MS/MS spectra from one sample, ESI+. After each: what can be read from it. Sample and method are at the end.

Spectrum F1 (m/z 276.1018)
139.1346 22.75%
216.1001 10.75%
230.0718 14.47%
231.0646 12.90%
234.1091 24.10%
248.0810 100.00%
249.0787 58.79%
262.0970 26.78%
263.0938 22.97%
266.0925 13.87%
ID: Reads as iron adduct ion (FeC11H24O4+). Estimated probability 0.86. Elutes at 794 s.

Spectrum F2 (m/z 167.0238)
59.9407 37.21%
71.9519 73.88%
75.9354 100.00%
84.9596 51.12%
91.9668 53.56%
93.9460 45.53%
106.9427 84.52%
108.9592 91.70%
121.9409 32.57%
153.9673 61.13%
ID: Reads as inorganic or metal-containing ion. Estimated probability 0.80. Elutes at 797 s.

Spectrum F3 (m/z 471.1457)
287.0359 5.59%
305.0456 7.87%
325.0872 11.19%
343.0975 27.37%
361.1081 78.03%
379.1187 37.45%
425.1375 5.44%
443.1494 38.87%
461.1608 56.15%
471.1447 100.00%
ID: Mass differences fit CO to 443.1494, C6H10O4 to 325.0872. Elutes at 799 s.

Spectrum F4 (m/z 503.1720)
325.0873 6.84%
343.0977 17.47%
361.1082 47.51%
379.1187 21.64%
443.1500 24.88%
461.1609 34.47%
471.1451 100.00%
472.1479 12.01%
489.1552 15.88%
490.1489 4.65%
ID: Mass differences fit CH4O to 471.1451, C2H2O to 461.1609, C2H4O2 to 443.1500. Elutes at 800 s.

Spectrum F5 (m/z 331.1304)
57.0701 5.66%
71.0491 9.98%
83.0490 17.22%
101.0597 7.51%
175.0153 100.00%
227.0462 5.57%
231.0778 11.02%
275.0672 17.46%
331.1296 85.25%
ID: Mass differences fit C4H8 to 275.0672. Ranked ion formulas (unconfirmed): C15H24O6P+, score 0.67; C20H20NaO3+, score 0.26. Top candidate: [M+H]+ of C15H23O6P. Assuming C15H24O6P+: fragments: 275.0672 C11H16O6P+, 231.0778 C10H16O4P+, 227.0462 C10H12O4P+, 175.0153 C6H8O4P+, 101.0597 C5H9O2+, 83.0490 C5H7O+, 71.0491 C4H7O+, 57.0701 C4H9+. Elutes at 800 s.

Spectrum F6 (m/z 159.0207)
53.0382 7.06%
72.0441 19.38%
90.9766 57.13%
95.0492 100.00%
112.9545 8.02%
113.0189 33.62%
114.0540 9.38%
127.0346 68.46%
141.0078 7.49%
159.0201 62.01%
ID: Tentative composition C6H8O3P+. Possibly formed in the source. Elutes at 800 s.

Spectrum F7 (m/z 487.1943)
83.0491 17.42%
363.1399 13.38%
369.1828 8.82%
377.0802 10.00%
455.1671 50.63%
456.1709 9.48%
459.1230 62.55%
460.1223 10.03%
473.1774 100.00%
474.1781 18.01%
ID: Mass differences fit CH4O to 455.1671. Elutes at 801 s.

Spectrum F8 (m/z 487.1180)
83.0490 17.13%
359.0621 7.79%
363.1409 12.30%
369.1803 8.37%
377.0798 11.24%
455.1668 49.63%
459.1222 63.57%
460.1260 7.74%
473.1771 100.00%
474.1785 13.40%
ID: Mass differences fit CO to 459.1222. Elutes at 801 s.

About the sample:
Organism or sample type: Mus musculus
Instrument: Q Exactive HF
Material: pancreatic islets
Data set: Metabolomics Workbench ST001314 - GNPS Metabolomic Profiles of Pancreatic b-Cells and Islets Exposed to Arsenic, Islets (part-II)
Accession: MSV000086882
